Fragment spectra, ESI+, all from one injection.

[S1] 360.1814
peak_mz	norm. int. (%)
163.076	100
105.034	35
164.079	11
Tentatively Di(propylene glycol) dibenzoate, CC(COCC(C)OC(=O)c1ccccc1)OC(=O)c1ccccc1 (C20H22O5, [M+NH4]+). Likely class: Benzene and substituted derivatives. Estimated probability 0.62. Elutes at 3.3 min.
Assigned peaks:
105.034 = C7H5O+
163.076 = C10H11O2+ (loss of C10H15NO3)
Possible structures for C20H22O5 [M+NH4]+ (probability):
Di(propylene glycol) dibenzoate, CC(COCC(C)OC(=O)c1ccccc1)OC(=O)c1ccccc1 62%
2-(2-benzoyloxypropoxy)propyl benzoate, CC(COC(=O)c1ccccc1)OCC(C)OC(=O)c1ccccc1 14%
2-(1-benzoyloxypropan-2-yloxy)propyl benzoate, CC(COC(=O)c1ccccc1)OC(C)COC(=O)c1ccccc1 6%
3-(3-benzoyloxypropoxy)propyl benzoate, O=C(OCCCOCCCOC(=O)c1ccccc1)c1ccccc1 4%
not listed 14%

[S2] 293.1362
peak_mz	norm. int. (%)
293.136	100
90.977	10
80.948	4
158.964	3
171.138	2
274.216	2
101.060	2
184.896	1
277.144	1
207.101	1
The ion is C14H22NaO5+. Another ion of the same compound would help confirm this. Elutes at 3.3 min.

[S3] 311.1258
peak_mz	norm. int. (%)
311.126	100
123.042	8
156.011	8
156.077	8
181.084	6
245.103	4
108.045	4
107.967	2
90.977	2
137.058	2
Tentative composition C14H24KO5+. Another ion of the same compound would help confirm this. Elutes at 3.4 min.

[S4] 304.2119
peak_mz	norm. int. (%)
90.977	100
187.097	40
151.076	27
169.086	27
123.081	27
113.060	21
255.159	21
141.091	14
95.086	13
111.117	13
Ion C15H30NO5+, likely [M+NH4]+ of C15H26O5; structure open. A better scan would help confirm this. Estimated probability 0.85. Elutes at 3.3 min.
Assigned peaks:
95.086 = C7H11+
111.117 = C8H15+ (loss of C7H15NO5)
113.060 = C6H9O2+ (loss of C9H21NO3)
123.081 = C8H11O+ (loss of C7H19NO4)
141.091 = C8H13O2+ (loss of C7H17NO3)
151.076 = C9H11O2+ (loss of C6H19NO3)
187.097 = C9H15O4+ (loss of C6H15NO)
255.159 = C14H23O4+ (loss of CH7NO)

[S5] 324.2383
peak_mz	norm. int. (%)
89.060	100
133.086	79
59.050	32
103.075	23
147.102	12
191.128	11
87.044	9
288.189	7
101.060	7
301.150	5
Ion C15H34NO6+, likely [M+NH4]+ of C15H30O6; structure open. Estimated probability 0.85. Elutes at 3.4 min.
Assigned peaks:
59.050 = C3H7O+
87.044 = C4H7O2+
89.060 = C4H9O2+
101.060 = C5H9O2+
103.075 = C5H11O2+
133.086 = C6H13O3+ (loss of C9H21NO3)
147.102 = C7H15O3+ (loss of C8H19NO3)
191.128 = C9H19O4+ (loss of C6H15NO2)

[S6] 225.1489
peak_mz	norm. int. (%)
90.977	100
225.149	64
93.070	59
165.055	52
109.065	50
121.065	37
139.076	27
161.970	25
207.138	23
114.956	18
Ion C13H21O3+, likely [M+H]+ of C13H20O3; structure open. Elutes at 3.5 min.

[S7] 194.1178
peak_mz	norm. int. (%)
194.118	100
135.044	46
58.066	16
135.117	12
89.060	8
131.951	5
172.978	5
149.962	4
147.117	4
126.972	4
Tentative composition C11H16NO2+. Estimated probability 0.66. Elutes at 3.4 min.
Assigned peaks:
58.066 = C3H8N+ (loss of C8H8O2)
135.044 = C8H7O2+ (loss of C3H9N)
135.117 = C10H15+ (loss of CHNO2)
194.118 = C11H16NO2+ precursor
Possible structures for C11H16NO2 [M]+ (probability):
(3-carboxyphenyl)methyl-trimethylazanium, C[N+](C)(C)Cc1cccc(C(=O)O)c1 35%
(4-carboxyphenyl)methyl-trimethylazanium, C[N+](C)(C)Cc1ccc(C(=O)O)cc1 5%
not listed 60%

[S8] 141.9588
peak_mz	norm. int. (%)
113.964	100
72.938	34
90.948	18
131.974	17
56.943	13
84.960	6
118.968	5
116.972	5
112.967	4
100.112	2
Reads as inorganic or metal-containing ion. Estimated probability 0.80. Elutes at 3.3 min.

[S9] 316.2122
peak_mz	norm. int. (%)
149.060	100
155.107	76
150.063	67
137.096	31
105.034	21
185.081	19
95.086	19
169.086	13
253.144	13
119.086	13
Tentative composition C16H30NO5+. Estimated probability 0.86. Elutes at 3.3 min.
Assigned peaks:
95.086 = C7H11+
105.034 = C7H5O+
119.086 = C9H11+ (loss of C7H19NO5)
137.096 = C9H13O+ (loss of C7H17NO4)
149.060 = C9H9O2+ (loss of C7H21NO3)
155.107 = C9H15O2+ (loss of C7H15NO3)
169.086 = C9H13O3+ (loss of C7H17NO2)
185.081 = C9H13O4+ (loss of C7H17NO)
253.144 = C14H21O4+ (loss of C2H9NO)

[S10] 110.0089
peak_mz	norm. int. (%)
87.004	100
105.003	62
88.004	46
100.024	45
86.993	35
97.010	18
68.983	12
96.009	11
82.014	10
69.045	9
Likely magnesium adduct ion: MgC3H4NO2+. Estimated probability 0.94. Elutes at 3.4 min.

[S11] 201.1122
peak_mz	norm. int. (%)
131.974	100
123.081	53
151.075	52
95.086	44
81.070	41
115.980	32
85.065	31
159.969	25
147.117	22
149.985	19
Fragments with one fitting formula: 147.117 C11H15+, 123.081 C8H11O+, 95.086 C7H11+, 85.065 C5H9O+, 81.070 C6H9+. Elutes at 3.3 min.

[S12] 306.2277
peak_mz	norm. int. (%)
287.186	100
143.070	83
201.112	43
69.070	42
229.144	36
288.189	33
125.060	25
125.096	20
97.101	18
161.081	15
The ion is C15H32NO5+. Another ion of the same compound would help confirm this. Estimated probability 0.97. Elutes at 3.4 min.
Assigned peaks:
69.070 = C5H9+
97.101 = C7H13+
125.060 = C7H9O2+ (loss of C8H23NO3)
125.096 = C8H13O+ (loss of C7H19NO4)
143.070 = C7H11O3+ (loss of C8H21NO2)
161.081 = C7H13O4+ (loss of C8H19NO)
229.144 = C12H21O4+ (loss of C3H11NO)

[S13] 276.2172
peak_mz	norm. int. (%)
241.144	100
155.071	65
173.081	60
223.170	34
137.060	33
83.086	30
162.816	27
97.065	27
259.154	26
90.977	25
The ion is C14H30NO4+. Another ion of the same compound would help confirm this. Some main peaks are unassigned, so the spectrum may be mixed. Elutes at 3.3 min.

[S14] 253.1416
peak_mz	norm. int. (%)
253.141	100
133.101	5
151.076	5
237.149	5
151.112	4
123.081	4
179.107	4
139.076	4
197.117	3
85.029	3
Tentative composition C12H22NaO4+. This spectrum alone may not be enough to confirm it. Estimated probability 0.68. Elutes at 3.3 min.
Assigned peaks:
85.029 = C4H5O2+ (loss of C8H17NaO2)
123.081 = C8H11O+ (loss of C4H11NaO3)
133.101 = C10H13+ (loss of C2H9NaO4)
139.076 = C8H11O2+ (loss of C4H11NaO2)
151.076 = C9H11O2+ (loss of C3H11NaO2)
151.112 = C10H15O+ (loss of C2H7NaO3)
179.107 = C11H15O2+ (loss of CH7NaO2)
197.117 = C11H17O3+ (loss of CH5NaO)
253.141 = C12H22NaO4+ precursor

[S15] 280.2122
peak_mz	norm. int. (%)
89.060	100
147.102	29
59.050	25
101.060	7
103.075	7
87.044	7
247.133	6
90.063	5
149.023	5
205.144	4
Tentative composition C13H30NO5+. Estimated probability 0.51. Elutes at 3.4 min.
Assigned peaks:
59.050 = C3H7O+
87.044 = C4H7O2+ (loss of C9H23NO3)
89.060 = C4H9O2+ (loss of C9H21NO3)
101.060 = C5H9O2+ (loss of C8H21NO3)
103.075 = C5H11O2+ (loss of C8H19NO3)
147.102 = C7H15O3+ (loss of C6H15NO2)
205.144 = C10H21O4+ (loss of C3H9NO)

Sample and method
Source: Mus musculus
Acquired on: Q Exactive
Material: serum
Method: C18 positive mode DDA Q Exactive
Project: Maternal Infant Mouse Antibiotics
Repository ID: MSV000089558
